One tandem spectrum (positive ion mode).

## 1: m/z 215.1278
strong (>30%): 95.0856 [C7H11+]
medium (5-30%): 114.0915 145.0651 [C10H9O+ loss of CH10O3] 151.1120 [C10H15O+ loss of CH2O2 + H2O] 173.0598 179.1065 [C11H15O2+ loss of 2 H2O] 197.0994 197.1169 [C11H17O3+ loss of H2O] 197.1365 215.1281 [C11H19O4+ (precursor)]
Ion C11H19O4+, likely [M+H]+ of C11H18O4; structure open. A better scan would help confirm this. tR 151 s.

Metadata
Study organism: Homo sapiens
Acquired on: Q Exactive
Extract: ethanol
Setting: house
Material: surface swab
Title: Homechem LCMS data
